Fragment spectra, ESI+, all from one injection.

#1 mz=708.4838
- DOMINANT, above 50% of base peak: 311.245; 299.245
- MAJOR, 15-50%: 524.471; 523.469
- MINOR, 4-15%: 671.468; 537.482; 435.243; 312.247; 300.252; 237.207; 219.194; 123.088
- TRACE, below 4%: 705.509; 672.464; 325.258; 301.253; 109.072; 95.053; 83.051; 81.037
Likely the lipid PS 30:0 (C36H70NO10P, [M+H]+). This scan alone may not settle the call. Retention 390 s.

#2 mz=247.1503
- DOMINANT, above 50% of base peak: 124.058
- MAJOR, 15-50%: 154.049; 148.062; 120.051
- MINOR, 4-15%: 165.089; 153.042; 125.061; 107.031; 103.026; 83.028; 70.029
Not annotated. Retention 371 s.

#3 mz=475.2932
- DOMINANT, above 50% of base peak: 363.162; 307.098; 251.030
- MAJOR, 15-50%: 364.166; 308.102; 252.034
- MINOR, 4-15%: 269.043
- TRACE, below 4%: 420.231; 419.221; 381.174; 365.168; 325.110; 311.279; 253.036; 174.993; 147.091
Best ion formula, uncertain: C26H35N8O+. Another ion of the same compound would help confirm this. Some main peaks are unassigned, so the spectrum may be mixed. Retention 344 s.

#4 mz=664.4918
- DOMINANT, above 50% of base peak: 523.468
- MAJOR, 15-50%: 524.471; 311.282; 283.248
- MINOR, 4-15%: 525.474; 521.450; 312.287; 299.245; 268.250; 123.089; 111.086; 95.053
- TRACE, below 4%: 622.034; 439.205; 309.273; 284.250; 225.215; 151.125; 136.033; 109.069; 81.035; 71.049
Ion formula C35H71NO8P+; adduct and structure open. Retention 369 s.

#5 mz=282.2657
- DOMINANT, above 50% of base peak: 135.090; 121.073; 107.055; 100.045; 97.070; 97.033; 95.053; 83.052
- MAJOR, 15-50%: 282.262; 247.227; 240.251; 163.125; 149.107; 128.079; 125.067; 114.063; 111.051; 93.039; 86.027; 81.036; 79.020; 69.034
Losses from the precursor: H2O + NH3 to 247.227. Low-mass fragments fit 69.034 C4H5O+. Retention 361 s.

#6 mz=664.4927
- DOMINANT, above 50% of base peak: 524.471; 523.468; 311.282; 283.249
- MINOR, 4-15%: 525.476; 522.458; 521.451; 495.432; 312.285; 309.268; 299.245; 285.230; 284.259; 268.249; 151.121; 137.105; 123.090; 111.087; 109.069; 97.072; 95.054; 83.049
Ion formula C35H71NO8P+; adduct and structure open. Retention 369 s.

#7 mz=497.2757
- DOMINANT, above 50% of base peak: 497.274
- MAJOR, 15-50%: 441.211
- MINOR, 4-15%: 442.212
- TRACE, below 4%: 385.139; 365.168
Best ion formula, uncertain: C27H37N4O5+. This scan alone may not settle the call. Retention 350 s.

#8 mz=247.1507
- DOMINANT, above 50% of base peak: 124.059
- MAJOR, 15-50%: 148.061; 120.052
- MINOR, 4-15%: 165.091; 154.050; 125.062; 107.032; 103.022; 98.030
Unknown. Retention 368 s.

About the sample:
Organism listed for the study: Skin microbe isolates
Mass spectrometer: impact HD
Sample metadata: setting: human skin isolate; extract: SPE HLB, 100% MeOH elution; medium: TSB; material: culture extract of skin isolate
Dataset: Human Skin Microbiome Isolates
